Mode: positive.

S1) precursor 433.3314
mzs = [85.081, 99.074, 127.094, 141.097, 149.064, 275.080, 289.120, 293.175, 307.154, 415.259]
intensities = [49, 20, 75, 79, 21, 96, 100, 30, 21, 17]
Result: Tentative composition C27H45O4+. A better scan would help confirm this. Much of the strong signal is not assigned to this ion. tR 17.2 min.

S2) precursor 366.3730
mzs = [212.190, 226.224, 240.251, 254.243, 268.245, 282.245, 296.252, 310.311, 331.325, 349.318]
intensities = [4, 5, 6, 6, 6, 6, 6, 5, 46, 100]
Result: Tentative composition C24H48NO+. A better scan would help confirm this. Much of the strong signal is not assigned to this ion. tR 16.4 min.

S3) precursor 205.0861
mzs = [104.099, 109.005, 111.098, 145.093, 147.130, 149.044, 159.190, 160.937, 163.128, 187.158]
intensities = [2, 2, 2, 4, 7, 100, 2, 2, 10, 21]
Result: Tentative composition C12H13O3+. A better scan would help confirm this. Much of the strong signal is not assigned to this ion. tR 17.6 min.

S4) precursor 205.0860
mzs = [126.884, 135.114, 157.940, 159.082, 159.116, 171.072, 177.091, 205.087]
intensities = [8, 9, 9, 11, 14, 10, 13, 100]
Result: Tentative composition C12H13O3+. tR 17.1 min.

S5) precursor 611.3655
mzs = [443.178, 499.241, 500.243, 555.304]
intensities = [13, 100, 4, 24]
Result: Tentative composition C40H52O3P+. Likely class: Benzene and substituted derivatives. Estimated probability 0.66. tR 16.3 min.
Structure candidates for C40H51O3P [M+H]+, most likely first: CC(C)(C)c1ccc(OP(Oc2ccc(-c3ccccc3)cc2)Oc2ccc(C(C)(C)C)cc2C(C)(C)C)c(C(C)(C)C)c1 (in silico): 0.10 | other: 0.90
Fragment ions: 443.178 C28H28O3P+ | 499.241 C32H36O3P+ | 555.304 C36H44O3P+

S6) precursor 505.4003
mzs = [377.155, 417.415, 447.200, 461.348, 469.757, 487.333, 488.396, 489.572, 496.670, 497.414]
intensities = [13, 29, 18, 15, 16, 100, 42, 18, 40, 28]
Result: Tentative composition C30H53N2O4+. A better scan would help confirm this. tR 16.9 min.

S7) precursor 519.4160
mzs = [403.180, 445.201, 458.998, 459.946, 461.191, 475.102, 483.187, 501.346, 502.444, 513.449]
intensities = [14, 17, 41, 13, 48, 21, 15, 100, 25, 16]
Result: Tentative composition C31H55N2O4+. A better scan would help confirm this. Much of the strong signal is not assigned to this ion. tR 16.1 min.

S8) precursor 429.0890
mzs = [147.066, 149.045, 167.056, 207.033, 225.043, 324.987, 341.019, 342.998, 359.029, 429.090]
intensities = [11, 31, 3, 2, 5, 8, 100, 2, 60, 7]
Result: Reads as siloxane background ion. Estimated probability 0.95. tR 16.3 min.

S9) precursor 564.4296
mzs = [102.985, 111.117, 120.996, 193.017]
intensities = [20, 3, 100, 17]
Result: Likely formula C30H58O6S ([M+NH4]+, ion C30H62NO6S+). Estimated probability 0.83. tR 16.8 min.
Structure candidates for C30H58O6S [M+NH4]+, most likely first: Propanoic acid, 3,3'-sulfonylbis-, didodecyl ester, CCCCCCCCCCCCOC(=O)CCS(=O)(=O)CCC(=O)OCCCCCCCCCCCC: 0.46 | other: 0.54
Fragment ions: 102.985 C3H3O2S+ | 120.996 C3H5O3S+ | 193.017 C6H9O5S+

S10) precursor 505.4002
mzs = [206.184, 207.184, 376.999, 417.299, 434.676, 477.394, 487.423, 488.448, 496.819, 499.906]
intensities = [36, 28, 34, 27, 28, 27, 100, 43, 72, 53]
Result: Tentative composition C30H53N2O4+. A better scan would help confirm this. Much of the strong signal is not assigned to this ion. tR 15.5 min.

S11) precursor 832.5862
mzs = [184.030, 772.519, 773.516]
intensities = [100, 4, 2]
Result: Ion formula C48H83NO8P+; adduct and structure open. A better scan would help confirm this. tR 18.2 min.

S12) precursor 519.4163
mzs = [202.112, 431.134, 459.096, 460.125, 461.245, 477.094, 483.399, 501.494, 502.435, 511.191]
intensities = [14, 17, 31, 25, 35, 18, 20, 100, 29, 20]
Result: Tentative composition C31H55N2O4+. A better scan would help confirm this. Much of the strong signal is not assigned to this ion. tR 16.9 min.

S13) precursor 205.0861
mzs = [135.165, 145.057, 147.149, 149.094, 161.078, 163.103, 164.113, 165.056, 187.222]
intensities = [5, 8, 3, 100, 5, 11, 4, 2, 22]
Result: Tentative composition C12H13O3+. A better scan would help confirm this. Much of the strong signal is not assigned to this ion. tR 16.1 min.

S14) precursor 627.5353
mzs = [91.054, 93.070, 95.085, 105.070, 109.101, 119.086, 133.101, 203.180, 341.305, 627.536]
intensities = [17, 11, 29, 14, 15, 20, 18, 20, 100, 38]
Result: Tentative composition C41H71O4+. tR 17.0 min.
Fragment ions: 91.054 C7H7+ | 93.070 C7H9+ | 95.085 C7H11+ | 105.070 C8H9+ | 109.101 C8H13+ | 119.086 C9H11+ | 133.101 C10H13+ | 203.180 C15H23+ | 341.305 C21H41O3+ | 627.536 C41H71O4+ precursor

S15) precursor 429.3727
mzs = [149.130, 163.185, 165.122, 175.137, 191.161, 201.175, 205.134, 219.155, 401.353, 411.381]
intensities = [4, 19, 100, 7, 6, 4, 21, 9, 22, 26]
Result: Tentative composition C29H49O2+. A better scan would help confirm this. Much of the strong signal is not assigned to this ion. tR 15.8 min.

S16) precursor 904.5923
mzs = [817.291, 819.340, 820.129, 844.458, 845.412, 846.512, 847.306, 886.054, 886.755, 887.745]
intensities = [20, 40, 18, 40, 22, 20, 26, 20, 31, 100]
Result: Tentative composition C47H87NO13P+. Much of the strong signal is not assigned to this ion. tR 17.0 min.

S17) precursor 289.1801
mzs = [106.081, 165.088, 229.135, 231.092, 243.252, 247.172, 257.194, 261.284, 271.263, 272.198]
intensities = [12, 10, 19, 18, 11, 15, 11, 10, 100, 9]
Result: Tentative composition C18H25O3+. A better scan would help confirm this. Much of the strong signal is not assigned to this ion. tR 15.4 min.

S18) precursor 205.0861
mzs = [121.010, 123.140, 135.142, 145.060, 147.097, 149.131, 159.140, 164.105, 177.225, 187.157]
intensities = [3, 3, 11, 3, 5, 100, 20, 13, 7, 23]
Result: Tentative composition C12H13O3+. A better scan would help confirm this. Much of the strong signal is not assigned to this ion. tR 15.8 min.

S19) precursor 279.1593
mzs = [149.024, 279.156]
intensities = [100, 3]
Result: Likely formula C16H22O4 ([M+H]+, ion C16H23O4+). Likely class: Benzene and substituted derivatives. Estimated probability 0.80. tR 15.3 min.
Structure candidates for C16H22O4 [M+H]+, most likely first: Dibutyl phthalate, CCCCOC(=O)c1ccccc1C(=O)OCCCC: 0.30 | Octyl hydrogen phthalate, CCCCCCCCOC(=O)c1ccccc1C(=O)O: 0.07 | Diisobutyl phthalate, CC(C)COC(=O)c1ccccc1C(=O)OCC(C)C: 0.07 | other: 0.56
Fragment ions: 149.024 C8H5O3+

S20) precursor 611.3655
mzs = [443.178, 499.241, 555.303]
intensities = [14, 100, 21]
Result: Tentative composition C40H52O3P+. Likely class: Benzene and substituted derivatives. Estimated probability 0.66. tR 15.7 min.
Structure candidates for C40H51O3P [M+H]+, most likely first: CC(C)(C)c1ccc(OP(Oc2ccc(-c3ccccc3)cc2)Oc2ccc(C(C)(C)C)cc2C(C)(C)C)c(C(C)(C)C)c1 (in silico): 0.10 | other: 0.90
Fragment ions: 443.178 C28H28O3P+ | 499.241 C32H36O3P+ | 555.303 C36H44O3P+

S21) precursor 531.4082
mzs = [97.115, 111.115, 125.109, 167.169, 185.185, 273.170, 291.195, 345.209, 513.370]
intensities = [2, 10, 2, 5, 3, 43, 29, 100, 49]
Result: Tentative composition C30H59O5S+. A better scan would help confirm this. Estimated probability 0.79. tR 16.5 min.
Fragment ions: 273.170 C14H25O5+ | 291.195 C18H27O3+ | 345.209 C18H33O4S+

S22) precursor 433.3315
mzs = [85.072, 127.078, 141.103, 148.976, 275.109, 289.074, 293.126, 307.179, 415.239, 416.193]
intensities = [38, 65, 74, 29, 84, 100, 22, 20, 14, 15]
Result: Tentative composition C27H45O4+. A better scan would help confirm this. Much of the strong signal is not assigned to this ion. tR 15.6 min.

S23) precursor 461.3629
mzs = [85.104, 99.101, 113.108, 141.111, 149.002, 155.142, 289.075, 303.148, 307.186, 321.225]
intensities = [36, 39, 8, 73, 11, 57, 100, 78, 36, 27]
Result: Ion formula C29H49O4+; adduct and structure open. A better scan would help confirm this. Much of the strong signal is not assigned to this ion. tR 17.8 min.

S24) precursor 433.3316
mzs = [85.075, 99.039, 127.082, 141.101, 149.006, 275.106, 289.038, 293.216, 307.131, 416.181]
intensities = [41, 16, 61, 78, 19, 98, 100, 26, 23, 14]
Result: Tentative composition C27H45O4+. A better scan would help confirm this. Much of the strong signal is not assigned to this ion. tR 17.8 min.

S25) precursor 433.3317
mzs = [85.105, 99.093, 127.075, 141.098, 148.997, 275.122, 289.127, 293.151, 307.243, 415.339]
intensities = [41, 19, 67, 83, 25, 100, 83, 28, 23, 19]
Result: Tentative composition C27H45O4+. A better scan would help confirm this. Much of the strong signal is not assigned to this ion. tR 16.2 min.

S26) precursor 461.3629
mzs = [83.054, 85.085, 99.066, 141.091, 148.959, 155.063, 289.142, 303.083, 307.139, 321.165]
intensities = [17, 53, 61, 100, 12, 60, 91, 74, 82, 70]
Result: Tentative composition C29H49O4+. Much of the strong signal is not assigned to this ion. tR 15.8 min.

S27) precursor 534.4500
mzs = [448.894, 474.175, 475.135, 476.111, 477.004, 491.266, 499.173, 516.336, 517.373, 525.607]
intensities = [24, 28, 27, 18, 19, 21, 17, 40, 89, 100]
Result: Tentative composition C33H60NO4+. A better scan would help confirm this. Much of the strong signal is not assigned to this ion. tR 15.4 min.

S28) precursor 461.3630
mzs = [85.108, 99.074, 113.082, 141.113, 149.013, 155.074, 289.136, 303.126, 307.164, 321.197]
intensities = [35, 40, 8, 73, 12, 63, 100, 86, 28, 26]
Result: Tentative composition C29H49O4+. A better scan would help confirm this. Much of the strong signal is not assigned to this ion. tR 17.2 min.

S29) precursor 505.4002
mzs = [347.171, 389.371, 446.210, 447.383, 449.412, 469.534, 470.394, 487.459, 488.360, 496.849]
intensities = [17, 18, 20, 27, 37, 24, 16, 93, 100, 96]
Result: Tentative composition C30H53N2O4+. tR 18.2 min.

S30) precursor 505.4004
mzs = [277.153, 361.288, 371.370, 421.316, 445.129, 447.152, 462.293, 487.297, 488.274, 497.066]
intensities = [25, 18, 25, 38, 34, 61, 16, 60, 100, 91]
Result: Tentative composition C30H53N2O4+. A better scan would help confirm this. Much of the strong signal is not assigned to this ion. tR 16.3 min.

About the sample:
Organism: Homo sapiens
Instrument: LTQ Velos ETD
This injection: material: cerebrospinal fluid; clinical group: reference population, no known metabolic disease; method: LC-MS/MS lipidomics, positive mode
Study: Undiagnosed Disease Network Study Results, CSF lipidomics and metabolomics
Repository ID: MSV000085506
